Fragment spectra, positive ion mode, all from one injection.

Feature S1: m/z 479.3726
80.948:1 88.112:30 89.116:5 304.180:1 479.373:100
The ion is C27H52NaO5+. Another ion of the same compound would help confirm this. The spectrum may be mixed. tR 258 s. Energy setting: 30.

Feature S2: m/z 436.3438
71.086:12[C5H11+] 149.024:100[C8H5O3+] 167.034:20[C8H7O4+] 197.054:7
Likely formula C26H42O4 ([M+NH4]+, ion C26H46NO4+). Likely class: Benzene and substituted derivatives. tR 258 s. Energy setting: 30.
Structure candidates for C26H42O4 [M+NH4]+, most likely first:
Dinonyl phthalate, CCCCCCCCCOC(=O)c1ccccc1C(=O)OCCCCCCCCC: 0.11
Octyl decyl phthalate, CCCCCCCCCCOC(=O)c1ccccc1C(=O)OCCCCCCCC: 0.05
1-O-heptyl 2-O-undecyl benzene-1,2-dicarboxylate, CCCCCCCCCCCOC(=O)c1ccccc1C(=O)OCCCCCCC: 0.04
bis(2-ethylheptyl) benzene-1,2-dicarboxylate, CCCCCC(CC)COC(=O)c1ccccc1C(=O)OCC(CC)CCCCC: 0.03
not listed: 0.77

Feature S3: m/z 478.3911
88.112:100[C5H14N+]
Ion formula probably C29H52NO4+. tR 258 s. Energy setting: 30.

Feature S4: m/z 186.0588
93.057:1[C6H7N+•] 106.065:6[C7H8N+ (CH4O2S lost)] 168.048:2[C8H10NOS+ (H2O lost)] 186.059:100[C8H12NO2S+ precursor]
Ion formula probably C8H12NO2S+. The call may need more than this one scan. tR 259 s. Energy setting: 30.

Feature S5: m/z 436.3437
71.086:14[C5H11+] 149.024:100[C8H5O3+] 167.034:24[C8H7O4+]
Likely formula C26H42O4 ([M+NH4]+, ion C26H46NO4+). Likely class: Benzene and substituted derivatives. tR 260 s. Energy setting: 30.
Structure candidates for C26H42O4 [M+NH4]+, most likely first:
Dinonyl phthalate, CCCCCCCCCOC(=O)c1ccccc1C(=O)OCCCCCCCCC: 0.11
Octyl decyl phthalate, CCCCCCCCCCOC(=O)c1ccccc1C(=O)OCCCCCCCC: 0.05
1-O-heptyl 2-O-undecyl benzene-1,2-dicarboxylate, CCCCCCCCCCCOC(=O)c1ccccc1C(=O)OCCCCCCC: 0.04
bis(2-ethylheptyl) benzene-1,2-dicarboxylate, CCCCCC(CC)COC(=O)c1ccccc1C(=O)OCC(CC)CCCCC: 0.03
not listed: 0.77

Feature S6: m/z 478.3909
71.086:4[C5H11+] 88.112:100[C5H14N+]
Ion formula probably C29H52NO4+. tR 261 s. Energy setting: 30.

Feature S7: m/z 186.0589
93.058:1[C6H7N+•] 106.065:6[C7H8N+ (CH4O2S lost)] 168.048:2[C8H10NOS+ (H2O lost)] 186.059:100[C8H12NO2S+ precursor]
Ion formula probably C8H12NO2S+. The call may need more than this one scan. tR 262 s. Energy setting: 30.

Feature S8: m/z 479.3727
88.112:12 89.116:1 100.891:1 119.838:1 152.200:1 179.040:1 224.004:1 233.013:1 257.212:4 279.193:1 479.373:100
The ion is C27H52NaO5+. Another ion of the same compound would help confirm this. tR 263 s. Energy setting: 30.

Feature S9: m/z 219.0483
77.039:8[C6H5+ phenyl] 82.945:46 90.977:11 95.049:69[C6H7O+] 105.045:20 141.001:82[C6H5O2S+ (piece *S(=O)(=O)c1ccccc1)] 219.048:100[C12H11O2S+ precursor]
[M+H]+ of C12H10O2S, probably Diphenylsulfone, O=S(=O)(c1ccccc1)c1ccccc1. Likely class: Benzene and substituted derivatives. tR 264 s. Energy setting: 30.
Structure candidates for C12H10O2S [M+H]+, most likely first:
Diphenylsulfone, O=S(=O)(c1ccccc1)c1ccccc1: 0.86
not listed: 0.14

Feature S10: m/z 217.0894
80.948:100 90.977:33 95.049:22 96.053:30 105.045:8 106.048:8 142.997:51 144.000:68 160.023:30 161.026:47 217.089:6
Precursor loses C4H8 to 161.026. By mass alone: 95.049 C6H7O+. tR 265 s. Energy setting: 30.

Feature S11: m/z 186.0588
93.058:1[C6H7N+•] 106.066:6[C7H8N+ (CH4O2S lost)] 168.048:2[C8H10NOS+ (H2O lost)] 186.059:100[C8H12NO2S+ precursor]
Ion formula probably C8H12NO2S+. The call may need more than this one scan. tR 265 s. Energy setting: 30.

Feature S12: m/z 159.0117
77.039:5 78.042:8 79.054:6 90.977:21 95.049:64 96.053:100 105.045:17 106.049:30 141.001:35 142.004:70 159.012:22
The ion is C6H7O3S+. Much of the strong signal is not assigned to this ion. The spectrum may be mixed. tR 265 s. Energy setting: 30.

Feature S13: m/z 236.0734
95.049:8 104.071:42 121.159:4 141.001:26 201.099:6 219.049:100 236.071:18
By mass alone: 104.071 C4H10NO2+, 95.049 C6H7O+. tR 265 s. Energy setting: 30.

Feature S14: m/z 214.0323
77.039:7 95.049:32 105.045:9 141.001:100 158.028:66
Unassigned. The spectrum may be mixed. tR 265 s. Energy setting: 30.

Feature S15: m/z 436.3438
71.086:18[C5H11+] 149.024:100[C8H5O3+] 167.035:23[C8H7O4+] 197.067:4
Likely formula C26H42O4 ([M+NH4]+, ion C26H46NO4+). Likely class: Benzene and substituted derivatives. tR 266 s. Energy setting: 30.
Structure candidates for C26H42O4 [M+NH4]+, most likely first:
Dinonyl phthalate, CCCCCCCCCOC(=O)c1ccccc1C(=O)OCCCCCCCCC: 0.11
Octyl decyl phthalate, CCCCCCCCCCOC(=O)c1ccccc1C(=O)OCCCCCCCC: 0.05
1-O-heptyl 2-O-undecyl benzene-1,2-dicarboxylate, CCCCCCCCCCCOC(=O)c1ccccc1C(=O)OCCCCCCC: 0.04
bis(2-ethylheptyl) benzene-1,2-dicarboxylate, CCCCCC(CC)COC(=O)c1ccccc1C(=O)OCC(CC)CCCCC: 0.03
not listed: 0.77

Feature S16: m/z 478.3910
88.112:100[C5H14N+]
Ion formula probably C29H52NO4+. tR 266 s. Energy setting: 30.

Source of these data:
Organism: Homo sapiens
MS platform: Thermo Q Exactive Plus Orbitrap
Time: time point 15
Material: jejunum lumen supernatant
Method: CSH, positive mode
This injection: factor: Time point 15
Dataset: Metabolomics Analysis of Time-Series Gastrointestinal Lumen Samples
Accession: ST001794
